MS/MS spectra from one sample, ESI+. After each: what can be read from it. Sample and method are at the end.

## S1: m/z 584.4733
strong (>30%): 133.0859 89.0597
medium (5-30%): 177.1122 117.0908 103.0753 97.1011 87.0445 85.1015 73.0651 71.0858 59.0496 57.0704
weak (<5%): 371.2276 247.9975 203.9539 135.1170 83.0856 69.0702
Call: [M+NH4]+ of C30H62O9; a weak lead is CCCCCCCCCCCCCCOCCOCCOCCOCCOCCOCCOCCOCCO or something close to it. Class: Organooxygen compounds. Eluted at 7.9 min.
Candidates for C30H62O9 [M+NH4]+, with the chance of each: CCCCCCCCCCCCCCOCCOCCOCCOCCOCCOCCOCCOCCO: 0.60; not listed: 0.40
Peaks: 371.2276 = C16H35O9+; 177.1122 = C8H17O4+; 133.0859 = C6H13O3+; 117.0908 = C6H13O2+; 103.0753 = C5H11O2+; 97.1011 = C7H13+; 89.0597 = C4H9O2+; 87.0445 = C4H7O2+; 85.1015 = C6H13+; 83.0856 = C6H11+; 73.0651 = C4H9O+; 71.0858 = C5H11+; 59.0496 = C3H7O+; 57.0704 = C4H9+

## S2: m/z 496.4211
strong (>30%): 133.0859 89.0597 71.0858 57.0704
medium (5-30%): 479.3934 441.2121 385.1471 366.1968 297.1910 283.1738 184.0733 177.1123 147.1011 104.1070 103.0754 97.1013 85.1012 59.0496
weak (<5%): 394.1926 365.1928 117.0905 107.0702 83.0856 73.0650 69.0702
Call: [M+NH4]+ of C26H54O7; a weak lead is 3,6,9,12,15,18-Hexaoxadotriacontan-1-ol, CCCCCCCCCCCCCCOCCOCCOCCOCCOCCOCCO or something close to it. Class: Organooxygen compounds. Eluted at 7.9 min.
Candidates for C26H54O7 [M+NH4]+, with the chance of each: 3,6,9,12,15,18-Hexaoxadotriacontan-1-ol, CCCCCCCCCCCCCCOCCOCCOCCOCCOCCOCCO: 0.55; not listed: 0.45
Peaks: 479.3934 = C26H55O7+ loss of NH3; 297.1910 = C13H29O7+; 147.1011 = C7H15O3+; 103.0754 = C5H11O2+; 97.1013 = C7H13+; 85.1012 = C6H13+; 73.0650 = C4H9O+; 71.0858 = C5H11+; 59.0496 = C3H7O+; 57.0704 = C4H9+

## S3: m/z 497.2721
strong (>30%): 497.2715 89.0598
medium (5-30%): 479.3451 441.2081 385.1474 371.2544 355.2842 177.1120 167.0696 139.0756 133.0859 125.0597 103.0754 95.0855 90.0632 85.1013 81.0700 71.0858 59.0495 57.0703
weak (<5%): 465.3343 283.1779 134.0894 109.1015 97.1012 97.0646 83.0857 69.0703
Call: Ion C24H42NaO9+, likely [M+Na]+ of C24H42O9; structure open. This scan alone may not settle the call. Eluted at 7.9 min.
Peaks: 497.2715 = C24H42NaO9+ precursor; 441.2081 = C20H34NaO9+ loss of C4H8; 385.1474 = C16H26NaO9+; 371.2544 = C22H36NaO3+; 355.2842 = C21H39O4+; 177.1120 = C8H17O4+; 167.0696 = C9H11O3+; 139.0756 = C8H11O2+; 133.0859 = C6H13O3+; 125.0597 = C7H9O2+; 109.1015 = C8H13+; 103.0754 = C5H11O2+; 97.1012 = C7H13+; 97.0646 = C6H9O+; 95.0855 = C7H11+; 89.0598 = C4H9O2+; 85.1013 = C6H13+; 83.0857 = C6H11+; 81.0700 = C6H9+; 71.0858 = C5H11+; 69.0703 = C5H9+; 59.0495 = C3H7O+; 57.0703 = C4H9+

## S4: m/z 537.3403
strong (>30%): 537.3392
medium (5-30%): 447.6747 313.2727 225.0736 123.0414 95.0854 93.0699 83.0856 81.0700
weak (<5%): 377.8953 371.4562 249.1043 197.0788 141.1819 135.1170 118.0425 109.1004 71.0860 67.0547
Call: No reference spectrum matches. Ranked ion formulas (unconfirmed): C28H50NaO8+ 0.21. By mass alone: 135.1170 C10H15+, 95.0854 C7H11+, 93.0699 C7H9+, 83.0856 C6H11+, 81.0700 C6H9+, 71.0860 C5H11+, 67.0547 C5H7+. Eluted at 7.9 min.

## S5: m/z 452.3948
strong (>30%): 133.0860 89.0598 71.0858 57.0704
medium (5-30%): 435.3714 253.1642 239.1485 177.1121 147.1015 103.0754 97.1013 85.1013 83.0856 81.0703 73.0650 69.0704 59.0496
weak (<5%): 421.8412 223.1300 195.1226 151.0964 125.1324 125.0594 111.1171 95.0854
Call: [M+NH4]+ of C24H50O6; a weak lead is CCCCCCCCCCCCCCOCCOCCOCCOCCOCCO or something close to it. Class: Organooxygen compounds. Eluted at 8.0 min.
Candidates for C24H50O6 [M+NH4]+, with the chance of each: CCCCCCCCCCCCCCOCCOCCOCCOCCOCCO: 0.53; not listed: 0.47
Peaks: 253.1642 = C11H25O6+; 239.1485 = C10H23O6+; 151.0964 = C6H15O4+; 147.1015 = C7H15O3+; 103.0754 = C5H11O2+; 97.1013 = C7H13+; 85.1013 = C6H13+; 83.0856 = C6H11+; 81.0703 = C6H9+; 73.0650 = C4H9O+; 71.0858 = C5H11+; 69.0704 = C5H9+; 59.0496 = C3H7O+; 57.0704 = C4H9+

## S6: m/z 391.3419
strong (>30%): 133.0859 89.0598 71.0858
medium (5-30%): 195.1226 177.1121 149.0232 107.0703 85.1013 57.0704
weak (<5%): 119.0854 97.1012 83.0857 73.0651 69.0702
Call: [M+H]+ of C22H46O5; a weak lead is 2-[2-[2-(2-tetradecoxyethoxy)ethoxy]ethoxy]ethanol, CCCCCCCCCCCCCCOCCOCCOCCOCCO or something close to it. Class: Organooxygen compounds. Eluted at 8.0 min.
Candidates for C22H46O5 [M+H]+, with the chance of each: 2-[2-[2-(2-tetradecoxyethoxy)ethoxy]ethoxy]ethanol, CCCCCCCCCCCCCCOCCOCCOCCOCCO: 0.65; not listed: 0.35
Peaks: 195.1226 = C8H19O5+; 107.0703 = C4H11O3+; 85.1013 = C6H13+; 73.0651 = C4H9O+; 71.0858 = C5H11+; 69.0702 = C5H9+; 57.0704 = C4H9+

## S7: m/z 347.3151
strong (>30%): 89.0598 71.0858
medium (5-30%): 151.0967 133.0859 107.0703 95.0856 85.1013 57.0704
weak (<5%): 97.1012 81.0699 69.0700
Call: Likely 2-[2-(2-tetradecoxyethoxy)ethoxy]ethanol, CCCCCCCCCCCCCCOCCOCCOCCO or a close isomer (C20H42O4, [M+H]+). Class: Organooxygen compounds. Eluted at 8.0 min.
Candidates for C20H42O4 [M+H]+, with the chance of each: 2-[2-(2-tetradecoxyethoxy)ethoxy]ethanol, CCCCCCCCCCCCCCOCCOCCOCCO: 0.71; not listed: 0.29
Peaks: 151.0967 = C6H15O4+; 107.0703 = C4H11O3+; 95.0856 = C7H11+; 85.1013 = C6H13+; 71.0858 = C5H11+; 69.0700 = C5H9+; 57.0704 = C4H9+

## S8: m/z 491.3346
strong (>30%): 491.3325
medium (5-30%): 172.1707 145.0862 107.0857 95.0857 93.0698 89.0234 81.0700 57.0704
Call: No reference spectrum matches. Ranked ion formulas (unconfirmed): C27H48NaO6+ 0.27. By mass alone: 145.0862 C7H13O3+, 107.0857 C8H11+, 95.0857 C7H11+, 93.0698 C7H9+, 89.0234 C3H5O3+, 81.0700 C6H9+, 57.0704 C4H9+. Eluted at 8.0 min.

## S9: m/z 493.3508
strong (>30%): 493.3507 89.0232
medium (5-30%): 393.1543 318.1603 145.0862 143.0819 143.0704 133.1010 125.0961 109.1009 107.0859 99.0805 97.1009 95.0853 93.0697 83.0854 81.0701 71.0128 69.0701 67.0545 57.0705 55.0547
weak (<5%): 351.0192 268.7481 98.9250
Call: Best ion formula, uncertain: C29H49O6+. This scan alone may not settle the call. Eluted at 8.0 min.
Peaks: 493.3507 = C29H49O6+ precursor; 145.0862 = C7H13O3+; 143.0704 = C7H11O3+; 133.1010 = C10H13+; 125.0961 = C8H13O+; 109.1009 = C8H13+; 107.0859 = C8H11+; 99.0805 = C6H11O+; 97.1009 = C7H13+; 95.0853 = C7H11+; 93.0697 = C7H9+; 89.0232 = C3H5O3+; 83.0854 = C6H11+; 81.0701 = C6H9+; 71.0128 = C3H3O2+; 69.0701 = C5H9+; 67.0545 = C5H7+; 57.0705 = C4H9+; 55.0547 = C4H7+

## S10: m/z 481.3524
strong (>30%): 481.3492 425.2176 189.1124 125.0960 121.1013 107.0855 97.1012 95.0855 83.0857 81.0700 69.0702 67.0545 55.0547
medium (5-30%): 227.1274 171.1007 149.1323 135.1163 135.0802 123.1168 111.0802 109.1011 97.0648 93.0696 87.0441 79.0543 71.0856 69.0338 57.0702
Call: Best ion formula, uncertain: C28H49O6+. Eluted at 8.0 min.
Peaks: 481.3492 = C28H49O6+ precursor; 227.1274 = C12H19O4+; 189.1124 = C9H17O4+; 171.1007 = C9H15O3+; 149.1323 = C11H17+; 135.1163 = C10H15+; 135.0802 = C9H11O+; 125.0960 = C8H13O+; 123.1168 = C9H15+; 121.1013 = C9H13+; 111.0802 = C7H11O+; 109.1011 = C8H13+; 107.0855 = C8H11+; 97.1012 = C7H13+; 97.0648 = C6H9O+; 95.0855 = C7H11+; 93.0696 = C7H9+; 87.0441 = C4H7O2+; 83.0857 = C6H11+; 81.0700 = C6H9+; 79.0543 = C6H7+; 71.0856 = C5H11+; 69.0702 = C5H9+; 69.0338 = C4H5O+; 67.0545 = C5H7+; 57.0702 = C4H9+; 55.0547 = C4H7+

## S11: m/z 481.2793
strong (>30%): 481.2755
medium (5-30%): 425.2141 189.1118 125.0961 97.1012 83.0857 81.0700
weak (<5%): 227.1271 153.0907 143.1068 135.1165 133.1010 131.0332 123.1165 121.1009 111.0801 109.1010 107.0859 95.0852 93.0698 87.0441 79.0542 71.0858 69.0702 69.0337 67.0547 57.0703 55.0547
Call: Best ion formula, uncertain: C24H42NaO8+. This ion alone may not settle the call. Eluted at 8.0 min.
Peaks: 481.2755 = C24H42NaO8+ precursor; 425.2141 = C20H34NaO8+ loss of C4H8; 227.1271 = C12H19O4+; 189.1118 = C9H17O4+; 153.0907 = C9H13O2+; 143.1068 = C8H15O2+; 135.1165 = C10H15+; 133.1010 = C10H13+; 131.0332 = C5H7O4+; 125.0961 = C8H13O+; 123.1165 = C9H15+; 121.1009 = C9H13+; 111.0801 = C7H11O+; 109.1010 = C8H13+; 107.0859 = C8H11+; 97.1012 = C7H13+; 95.0852 = C7H11+; 93.0698 = C7H9+; 87.0441 = C4H7O2+; 83.0857 = C6H11+; 81.0700 = C6H9+; 79.0542 = C6H7+; 71.0858 = C5H11+; 69.0702 = C5H9+; 69.0337 = C4H5O+; 67.0547 = C5H7+; 57.0703 = C4H9+; 55.0547 = C4H7+

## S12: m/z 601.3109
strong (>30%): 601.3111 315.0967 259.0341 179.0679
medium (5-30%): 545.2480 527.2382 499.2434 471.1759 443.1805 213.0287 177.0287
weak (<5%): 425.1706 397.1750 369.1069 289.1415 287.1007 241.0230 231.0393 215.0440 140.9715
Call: Ion C28H51NaO10P+, likely [M+Na]+ of C28H51O10P; structure open. Eluted at 8.0 min.
Peaks: 601.3111 = C28H51NaO10P+ precursor; 545.2480 = C24H43NaO10P+ loss of C4H8; 527.2382 = C24H41NaO9P+ loss of C4H10O; 499.2434 = C23H41NaO8P+; 471.1759 = C20H33NaO9P+; 443.1805 = C19H33NaO8P+; 425.1706 = C19H31NaO7P+; 369.1069 = C15H23NaO7P+; 315.0967 = C12H21NaO6P+; 259.0341 = C8H13NaO6P+; 241.0230 = C8H11NaO5P+; 231.0393 = C7H13NaO5P+; 215.0440 = C7H13NaO4P+; 213.0287 = C7H11NaO4P+; 179.0679 = C8H12NaO3+; 177.0287 = C4H11NaO4P+

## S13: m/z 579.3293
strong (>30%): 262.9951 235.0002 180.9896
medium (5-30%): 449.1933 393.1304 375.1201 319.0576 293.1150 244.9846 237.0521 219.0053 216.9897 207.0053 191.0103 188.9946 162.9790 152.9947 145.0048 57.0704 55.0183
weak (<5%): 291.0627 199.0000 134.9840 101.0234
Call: Ion C28H52O10P+, likely [M+H]+ of C28H51O10P; structure open. Eluted at 8.0 min.
Candidates for C28H51O10P [M+H]+, with the chance of each: CCCCOC(=O)CC(C(=O)OCCCC)P(=O)(OCCCC)C(CC(=O)OCCCC)C(=O)OCCCC (in silico): 0.18; not listed: 0.82
Peaks: 449.1933 = C20H34O9P+; 393.1304 = C16H26O9P+; 293.1150 = C12H22O6P+; 262.9951 = C8H8O8P+; 244.9846 = C8H6O7P+; 237.0521 = C8H14O6P+; 235.0002 = C7H8O7P+; 219.0053 = C7H8O6P+; 216.9897 = C7H6O6P+; 207.0053 = C6H8O6P+; 191.0103 = C6H8O5P+; 188.9946 = C6H6O5P+; 180.9896 = C4H6O6P+; 162.9790 = C4H4O5P+; 152.9947 = C3H6O5P+; 145.0048 = C5H6O3P+; 57.0704 = C4H9+; 55.0183 = C3H3O+

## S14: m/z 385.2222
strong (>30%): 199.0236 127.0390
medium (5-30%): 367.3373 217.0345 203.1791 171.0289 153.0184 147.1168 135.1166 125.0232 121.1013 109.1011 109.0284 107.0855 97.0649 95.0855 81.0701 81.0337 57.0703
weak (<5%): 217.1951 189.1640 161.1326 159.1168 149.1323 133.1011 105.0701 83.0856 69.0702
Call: Ion C20H33O7+, likely [M+H]+ of C20H32O7; structure open. Eluted at 8.1 min.
Peaks: 217.1951 = C16H25+; 217.0345 = C8H9O7+; 203.1791 = C15H23+; 199.0236 = C8H7O6+; 171.0289 = C7H7O5+; 161.1326 = C12H17+; 153.0184 = C7H5O4+; 149.1323 = C11H17+; 147.1168 = C11H15+; 135.1166 = C10H15+; 133.1011 = C10H13+; 127.0390 = C6H7O3+; 125.0232 = C6H5O3+; 121.1013 = C9H13+; 109.1011 = C8H13+; 109.0284 = C6H5O2+; 107.0855 = C8H11+; 97.0649 = C6H9O+; 95.0855 = C7H11+; 81.0701 = C6H9+; 81.0337 = C5H5O+; 69.0702 = C5H9+; 57.0703 = C4H9+

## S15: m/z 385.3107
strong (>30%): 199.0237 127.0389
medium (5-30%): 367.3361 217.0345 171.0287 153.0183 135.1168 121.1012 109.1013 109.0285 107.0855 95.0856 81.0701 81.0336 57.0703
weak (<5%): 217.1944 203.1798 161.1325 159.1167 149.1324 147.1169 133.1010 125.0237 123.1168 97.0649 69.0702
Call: Best ion formula, uncertain: C26H41O2+. This scan alone may not settle the call. Much of the strong signal is not assigned to this ion. Eluted at 8.1 min.

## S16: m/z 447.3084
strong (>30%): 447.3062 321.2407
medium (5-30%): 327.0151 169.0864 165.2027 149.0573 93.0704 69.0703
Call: Best ion formula, uncertain: C25H44NaO5+. Eluted at 8.1 min.
Peaks: 447.3062 = C25H44NaO5+ precursor; 321.2407 = C18H34NaO3+; 169.0864 = C9H13O3+; 149.0573 = C7H10NaO2+; 93.0704 = C7H9+; 69.0703 = C5H9+

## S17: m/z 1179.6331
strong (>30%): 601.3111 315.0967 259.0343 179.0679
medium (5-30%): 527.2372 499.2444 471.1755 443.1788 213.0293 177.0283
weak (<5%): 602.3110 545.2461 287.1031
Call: Ion C56H102NaO20P2+, likely [2M+Na]+ of C28H51O10P; structure open. This ion alone may not settle the call. Eluted at 8.1 min.
Peaks: 443.1788 = C35H23+; 315.0967 = C12H21NaO6P+; 259.0343 = C8H13NaO6P+; 213.0293 = C7H11NaO4P+; 179.0679 = C8H12NaO3+; 177.0283 = C4H11NaO4P+

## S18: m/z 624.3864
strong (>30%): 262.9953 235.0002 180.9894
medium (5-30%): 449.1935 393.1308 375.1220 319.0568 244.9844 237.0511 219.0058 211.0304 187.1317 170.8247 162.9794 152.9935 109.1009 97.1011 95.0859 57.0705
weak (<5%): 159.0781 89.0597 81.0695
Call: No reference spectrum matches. No formula scored well. By mass alone: 109.1009 C8H13+, 97.1011 C7H13+, 95.0859 C7H11+. Eluted at 8.1 min.

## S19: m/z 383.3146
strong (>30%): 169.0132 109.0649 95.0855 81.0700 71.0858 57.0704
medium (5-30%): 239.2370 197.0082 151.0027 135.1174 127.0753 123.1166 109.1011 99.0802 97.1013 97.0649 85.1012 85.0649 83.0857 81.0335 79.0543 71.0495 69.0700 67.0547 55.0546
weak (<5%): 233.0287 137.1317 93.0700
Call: Best ion formula, uncertain: C23H43O4+. Eluted at 8.1 min.
Peaks: 239.2370 = C16H31O+; 137.1317 = C10H17+; 135.1174 = C10H15+; 127.0753 = C7H11O2+; 123.1166 = C9H15+; 109.1011 = C8H13+; 109.0649 = C7H9O+; 99.0802 = C6H11O+; 97.1013 = C7H13+; 97.0649 = C6H9O+; 95.0855 = C7H11+; 93.0700 = C7H9+; 85.1012 = C6H13+; 85.0649 = C5H9O+; 83.0857 = C6H11+; 81.0700 = C6H9+; 81.0335 = C5H5O+; 79.0543 = C6H7+; 71.0858 = C5H11+; 71.0495 = C4H7O+; 69.0700 = C5H9+; 67.0547 = C5H7+; 57.0704 = C4H9+; 55.0546 = C4H7+

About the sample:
Source given for the study: environmental samples
Mass spectrometer: Q Exactive
Study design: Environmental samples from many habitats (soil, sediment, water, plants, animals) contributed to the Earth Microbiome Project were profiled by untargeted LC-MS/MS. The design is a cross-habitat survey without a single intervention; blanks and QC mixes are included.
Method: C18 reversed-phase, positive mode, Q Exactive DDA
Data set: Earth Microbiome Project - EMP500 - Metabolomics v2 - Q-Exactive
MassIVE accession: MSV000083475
